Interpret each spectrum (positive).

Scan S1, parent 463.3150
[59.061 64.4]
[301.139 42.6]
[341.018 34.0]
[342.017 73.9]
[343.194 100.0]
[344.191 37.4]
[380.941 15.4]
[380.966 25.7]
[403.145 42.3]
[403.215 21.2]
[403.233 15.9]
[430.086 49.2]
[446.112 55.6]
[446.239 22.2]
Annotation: Small ions: 59.061 C2H7N2+. Elutes at 1.9 min.

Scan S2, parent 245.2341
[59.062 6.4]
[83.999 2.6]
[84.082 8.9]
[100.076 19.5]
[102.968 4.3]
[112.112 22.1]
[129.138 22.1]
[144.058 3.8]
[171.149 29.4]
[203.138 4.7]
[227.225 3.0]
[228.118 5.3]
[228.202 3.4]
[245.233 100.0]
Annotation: Tentatively N1-acetylspermine, CC(=O)NCCCNCCCCNCCCN (C12H28N4O, [M+H]+). The call may need more than this one scan. Confidence 0.54. Elutes at 1.4 min.
Ranked candidates for C12H28N4O [M+H]+: N1-acetylspermine, CC(=O)NCCCNCCCCNCCCN, p=0.54; something else, p=0.46
Assigned peaks: 84.082 C5H10N+; 100.076 C5H10NO+; 112.112 C7H14N+; 129.138 C7H17N2+; 171.149 C9H19N2O+ (C3H10N2 lost); 245.233 precursor

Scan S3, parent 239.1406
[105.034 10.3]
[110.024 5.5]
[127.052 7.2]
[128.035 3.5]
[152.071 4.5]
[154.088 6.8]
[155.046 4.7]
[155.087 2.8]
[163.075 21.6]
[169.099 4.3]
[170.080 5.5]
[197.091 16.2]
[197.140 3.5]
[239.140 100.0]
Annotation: Small ions: 152.071 C8H10NO2+, 128.035 C5H6NO3+, 110.024 C5H4NO2+. Elutes at 1.2 min.

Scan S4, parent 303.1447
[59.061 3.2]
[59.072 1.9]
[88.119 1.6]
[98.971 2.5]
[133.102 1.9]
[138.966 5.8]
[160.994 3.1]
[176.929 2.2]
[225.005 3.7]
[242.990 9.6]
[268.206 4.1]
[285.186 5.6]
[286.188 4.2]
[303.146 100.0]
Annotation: Small ions: 133.102 C10H13+, 59.061 C2H7N2+. Elutes at 1.1 min.

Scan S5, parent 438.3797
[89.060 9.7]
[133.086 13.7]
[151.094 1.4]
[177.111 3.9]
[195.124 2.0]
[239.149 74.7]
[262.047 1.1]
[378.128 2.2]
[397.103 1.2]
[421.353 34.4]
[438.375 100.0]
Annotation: Neutral losses: NH3 to 421.353. Small ions: 89.060 C4H9O2+. Elutes at 2.2 min.

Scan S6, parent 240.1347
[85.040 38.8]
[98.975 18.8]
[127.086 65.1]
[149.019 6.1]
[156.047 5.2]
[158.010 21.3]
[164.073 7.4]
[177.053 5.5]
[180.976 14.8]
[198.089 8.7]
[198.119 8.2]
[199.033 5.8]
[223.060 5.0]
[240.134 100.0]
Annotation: Small ions: 85.040 C3H5N2O+. Elutes at 1.1 min.

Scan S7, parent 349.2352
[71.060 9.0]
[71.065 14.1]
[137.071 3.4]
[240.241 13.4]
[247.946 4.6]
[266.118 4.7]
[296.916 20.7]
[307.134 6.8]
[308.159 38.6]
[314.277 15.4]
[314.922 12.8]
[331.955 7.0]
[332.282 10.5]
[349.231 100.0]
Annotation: Small ions: 71.060 C3H7N2+. Elutes at 1.8 min.

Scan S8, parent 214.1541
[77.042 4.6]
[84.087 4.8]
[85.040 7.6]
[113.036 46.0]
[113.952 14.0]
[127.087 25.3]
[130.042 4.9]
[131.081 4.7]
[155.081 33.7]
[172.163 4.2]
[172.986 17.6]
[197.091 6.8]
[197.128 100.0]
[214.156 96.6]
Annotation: Tentative composition C10H20N3O2+. The call may need more than this one scan. Confidence 0.66. Elutes at 1.5 min.
Assigned peaks: 85.040 C3H5N2O+; 127.087 C6H11N2O+ (C4H9NO lost); 131.081 C5H11N2O2+ (C5H9N lost); 155.081 C7H11N2O2+ (C3H9N lost); 197.128 C10H17N2O2+ (NH3 lost); 214.156 precursor

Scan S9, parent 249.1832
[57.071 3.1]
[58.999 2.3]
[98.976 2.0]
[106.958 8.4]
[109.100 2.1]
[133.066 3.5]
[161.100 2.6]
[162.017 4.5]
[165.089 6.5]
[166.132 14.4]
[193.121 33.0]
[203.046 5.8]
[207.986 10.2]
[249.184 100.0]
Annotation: Tentative composition C16H25O2+. This scan alone may not settle the call. Elutes at 1.1 min.

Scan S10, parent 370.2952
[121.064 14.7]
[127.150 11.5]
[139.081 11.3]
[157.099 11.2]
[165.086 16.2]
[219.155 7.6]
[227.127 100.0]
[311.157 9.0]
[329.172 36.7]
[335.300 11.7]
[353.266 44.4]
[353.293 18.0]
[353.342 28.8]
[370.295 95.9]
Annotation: Composition C21H40NO4+; not identified further. This scan alone may not settle the call. Elutes at 1.7 min.

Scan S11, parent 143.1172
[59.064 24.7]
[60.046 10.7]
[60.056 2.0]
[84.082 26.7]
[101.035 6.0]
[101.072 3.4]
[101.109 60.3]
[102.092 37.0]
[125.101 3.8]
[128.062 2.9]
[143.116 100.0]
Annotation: Composition C7H15N2O+; not identified further. Elutes at 1.1 min.

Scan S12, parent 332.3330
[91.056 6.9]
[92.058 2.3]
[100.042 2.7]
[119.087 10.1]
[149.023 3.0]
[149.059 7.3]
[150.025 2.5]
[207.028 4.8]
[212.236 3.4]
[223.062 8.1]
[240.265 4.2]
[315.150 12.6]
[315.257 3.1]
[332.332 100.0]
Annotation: Tentative composition C23H42N+. This scan alone may not settle the call. Elutes at 1.1 min.

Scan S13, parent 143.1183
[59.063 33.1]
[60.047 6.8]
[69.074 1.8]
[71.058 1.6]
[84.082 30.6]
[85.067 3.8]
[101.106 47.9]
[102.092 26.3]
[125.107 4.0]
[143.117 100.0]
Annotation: Composition C7H15N2O+; not identified further. Elutes at 1.5 min.

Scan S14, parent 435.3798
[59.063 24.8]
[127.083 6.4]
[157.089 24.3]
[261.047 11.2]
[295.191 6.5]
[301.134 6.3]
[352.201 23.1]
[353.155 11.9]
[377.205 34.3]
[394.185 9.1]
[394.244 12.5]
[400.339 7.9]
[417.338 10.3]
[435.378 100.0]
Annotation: Composition C23H51N2O5+; not identified further. This ion alone may not settle the call. Elutes at 2.3 min.

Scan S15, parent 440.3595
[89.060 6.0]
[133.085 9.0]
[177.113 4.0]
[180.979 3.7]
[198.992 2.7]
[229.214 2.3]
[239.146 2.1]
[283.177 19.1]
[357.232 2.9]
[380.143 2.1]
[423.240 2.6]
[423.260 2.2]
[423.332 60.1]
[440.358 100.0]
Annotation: Tentatively CCCCCCCCCCOCCOCCOCCOCCOCCOCCO or a related isomer (C22H46O7, [M+NH4]+). Likely class: Organooxygen compounds. Confidence 0.58. Elutes at 1.2 min.
Ranked candidates for C22H46O7 [M+NH4]+: CCCCCCCCCCOCCOCCOCCOCCOCCOCCO, p=0.58; CC(C)CCCCCCCOCCOCCOCCOCCOCCOCCO, p=0.05; CCCCCC(CCC)COCCOCCOCCOCCOCCOCCO, p=0.03; something else, p=0.34
Assigned peaks: 89.060 C4H9O2+; 133.085 C6H13O3+; 177.113 C8H17O4+; 283.177 C12H27O7+; 423.332 C22H47O7+ (NH3 lost); 440.358 precursor

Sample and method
Sample origin: Homo sapiens
Run details: strain: HuH-7_Lok; genotype: TM6SF2 knockdown (shRNA); dose: 200 µM oleate for 24 h; material: HuH-7_Lok liver cell line cells; medium: delipidated serum DMEM; treatment: BSA-oleate
Project: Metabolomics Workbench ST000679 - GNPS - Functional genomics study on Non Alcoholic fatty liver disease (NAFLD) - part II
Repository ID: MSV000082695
